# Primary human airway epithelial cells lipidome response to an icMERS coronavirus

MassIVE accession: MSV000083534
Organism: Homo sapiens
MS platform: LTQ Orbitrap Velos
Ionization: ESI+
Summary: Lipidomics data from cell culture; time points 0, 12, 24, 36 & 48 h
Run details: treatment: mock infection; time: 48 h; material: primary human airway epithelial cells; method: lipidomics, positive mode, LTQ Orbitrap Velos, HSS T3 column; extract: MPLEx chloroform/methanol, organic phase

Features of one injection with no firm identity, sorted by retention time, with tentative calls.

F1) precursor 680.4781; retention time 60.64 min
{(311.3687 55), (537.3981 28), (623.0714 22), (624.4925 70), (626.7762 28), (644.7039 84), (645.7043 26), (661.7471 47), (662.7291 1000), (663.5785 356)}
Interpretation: Best ion formula, uncertain: C42H67NO4P+. This ion alone may not settle the call. Some main peaks are unassigned, so the spectrum may be mixed.

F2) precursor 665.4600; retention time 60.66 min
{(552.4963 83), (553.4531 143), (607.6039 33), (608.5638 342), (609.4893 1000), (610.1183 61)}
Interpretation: Best ion formula, uncertain: C42H64O4P+. The selected precursor is its M+2 isotope peak.

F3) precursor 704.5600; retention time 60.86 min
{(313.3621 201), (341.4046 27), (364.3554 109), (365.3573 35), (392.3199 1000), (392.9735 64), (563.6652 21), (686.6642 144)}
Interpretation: The ion is C39H79NO7P+. A better scan would help confirm this. Some main peaks are unassigned, so the spectrum may be mixed.

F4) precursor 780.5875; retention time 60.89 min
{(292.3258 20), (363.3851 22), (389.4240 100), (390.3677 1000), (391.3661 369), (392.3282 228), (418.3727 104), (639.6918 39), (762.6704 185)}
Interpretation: Best ion formula, uncertain: C45H83NO7P+. A better scan would help confirm this. Some main peaks are unassigned, so the spectrum may be mixed.

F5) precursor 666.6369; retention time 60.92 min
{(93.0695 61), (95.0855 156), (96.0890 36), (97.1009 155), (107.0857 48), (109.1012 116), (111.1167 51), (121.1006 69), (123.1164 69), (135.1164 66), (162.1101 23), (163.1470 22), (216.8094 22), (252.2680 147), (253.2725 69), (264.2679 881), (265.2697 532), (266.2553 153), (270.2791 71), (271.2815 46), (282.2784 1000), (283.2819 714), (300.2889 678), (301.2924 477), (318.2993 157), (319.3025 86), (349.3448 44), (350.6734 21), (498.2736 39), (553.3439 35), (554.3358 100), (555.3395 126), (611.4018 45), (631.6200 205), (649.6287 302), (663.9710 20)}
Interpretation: Fragment formulas: 300.2889 C18H38NO2+, 282.2784 C18H36NO+, 264.2679 C18H34N+. Probably Cer 42:1;O3, C42H83NO4, as [M+H]+.

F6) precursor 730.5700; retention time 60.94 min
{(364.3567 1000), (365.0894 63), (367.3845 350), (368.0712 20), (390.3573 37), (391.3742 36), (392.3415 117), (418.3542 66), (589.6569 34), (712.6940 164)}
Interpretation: The ion is C41H81NO7P+. Class: Glycerophospholipids. A better scan would help confirm this.

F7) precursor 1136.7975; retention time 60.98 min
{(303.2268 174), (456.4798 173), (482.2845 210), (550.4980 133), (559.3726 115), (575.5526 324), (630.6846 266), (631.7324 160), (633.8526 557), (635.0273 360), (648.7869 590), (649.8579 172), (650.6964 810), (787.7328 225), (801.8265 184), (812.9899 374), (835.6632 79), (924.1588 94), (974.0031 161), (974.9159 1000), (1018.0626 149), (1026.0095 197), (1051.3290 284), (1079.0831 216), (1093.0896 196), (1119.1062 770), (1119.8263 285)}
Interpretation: Best ion formula, uncertain: C60H114NO18+. This ion alone may not settle the call.

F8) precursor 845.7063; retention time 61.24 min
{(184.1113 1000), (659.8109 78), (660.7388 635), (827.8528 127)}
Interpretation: Fragments: 660.7388 C46H94N+, 184.1113 C13H14N+. A weak lead: PC O-40:2, C48H94NO7P, [M+NH4]+.

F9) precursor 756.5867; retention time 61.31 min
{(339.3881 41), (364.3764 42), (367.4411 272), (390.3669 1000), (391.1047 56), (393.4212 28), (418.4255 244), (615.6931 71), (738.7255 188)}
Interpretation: The ion is C43H83NO7P+. A better scan would help confirm this. Some main peaks are unassigned, so the spectrum may be mixed.

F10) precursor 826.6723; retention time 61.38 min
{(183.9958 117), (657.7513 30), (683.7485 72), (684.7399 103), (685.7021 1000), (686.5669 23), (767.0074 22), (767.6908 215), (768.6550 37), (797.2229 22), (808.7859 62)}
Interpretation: Best ion formula, uncertain: C48H92NO9+. This ion alone may not settle the call. Some main peaks are unassigned, so the spectrum may be mixed.

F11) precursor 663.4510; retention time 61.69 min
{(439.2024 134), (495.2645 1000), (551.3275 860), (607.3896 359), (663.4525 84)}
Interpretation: Losses from the precursor: C4H8 to 607.3896. Fragment formulas: 607.3896 C38H56O4P+, 551.3275 C34H48O4P+, 495.2645 C30H40O4P+, 439.2024 C26H32O4P+. [M+H]+ of C42H63O4P, probably Tris(2,4-di-tert-butylphenyl)phosphate, CC(C)(C)c1ccc(OP(=O)(Oc2ccc(C(C)(C)C)cc2C(C)(C)C)Oc2ccc(C(C)(C)C)cc2C(C)(C)C)c(C(C)(C)C)c1. Class: Organic phosphoric acids and derivatives.
Chance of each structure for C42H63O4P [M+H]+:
Tris(2,4-di-tert-butylphenyl)phosphate, CC(C)(C)c1ccc(OP(=O)(Oc2ccc(C(C)(C)C)cc2C(C)(C)C)Oc2ccc(C(C)(C)C)cc2C(C)(C)C)c(C(C)(C)C)c1 80%
tris(3,5-ditert-butylphenyl) phosphate, CC(C)(C)c1cc(OP(=O)(Oc2cc(C(C)(C)C)cc(C(C)(C)C)c2)Oc2cc(C(C)(C)C)cc(C(C)(C)C)c2)cc(C(C)(C)C)c1 4%
something else 16%

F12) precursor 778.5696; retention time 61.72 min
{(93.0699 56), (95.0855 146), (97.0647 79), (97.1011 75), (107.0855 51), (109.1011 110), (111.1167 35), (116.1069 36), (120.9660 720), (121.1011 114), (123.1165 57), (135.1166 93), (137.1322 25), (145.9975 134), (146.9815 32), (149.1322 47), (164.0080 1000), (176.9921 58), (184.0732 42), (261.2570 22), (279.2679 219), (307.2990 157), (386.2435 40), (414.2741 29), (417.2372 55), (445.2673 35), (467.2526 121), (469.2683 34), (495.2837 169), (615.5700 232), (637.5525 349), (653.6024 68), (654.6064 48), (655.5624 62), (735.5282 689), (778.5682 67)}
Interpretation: Losses from the precursor: C2H8NO4P to 637.5525. Assigned ions: 735.5282 C41H77NaO7P+, 164.0080 C2H8NNaO4P+. Ion C43H82NNaO7P+, likely [M+Na]+ of C43H82NO7P; structure open. Class: Glycerophospholipids.

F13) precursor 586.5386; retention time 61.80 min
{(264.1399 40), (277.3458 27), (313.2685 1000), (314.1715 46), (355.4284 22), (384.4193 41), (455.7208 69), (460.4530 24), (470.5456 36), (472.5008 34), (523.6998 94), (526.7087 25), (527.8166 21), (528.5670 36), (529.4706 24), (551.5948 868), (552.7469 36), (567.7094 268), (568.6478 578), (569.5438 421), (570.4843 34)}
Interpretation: Best ion formula, uncertain: C35H72NO5+. Some main peaks are unassigned, so the spectrum may be mixed.

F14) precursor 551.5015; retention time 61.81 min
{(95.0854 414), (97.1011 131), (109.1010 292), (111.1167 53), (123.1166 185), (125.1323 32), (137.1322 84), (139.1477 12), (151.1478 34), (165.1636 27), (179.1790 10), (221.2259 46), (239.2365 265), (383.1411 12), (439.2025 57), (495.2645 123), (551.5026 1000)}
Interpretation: The ion is C35H67O4+. Class: Glycerolipids.

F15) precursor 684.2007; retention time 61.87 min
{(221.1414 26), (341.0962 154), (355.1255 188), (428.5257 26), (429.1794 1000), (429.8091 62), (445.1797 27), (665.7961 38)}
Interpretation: Reads as siloxane background ion. A better scan would help confirm this.

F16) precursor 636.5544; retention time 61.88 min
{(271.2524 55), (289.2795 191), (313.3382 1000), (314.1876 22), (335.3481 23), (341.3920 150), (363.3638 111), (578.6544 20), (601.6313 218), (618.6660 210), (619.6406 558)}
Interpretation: Best ion formula, uncertain: C39H74NO5+. A better scan would help confirm this. Some main peaks are unassigned, so the spectrum may be mixed.
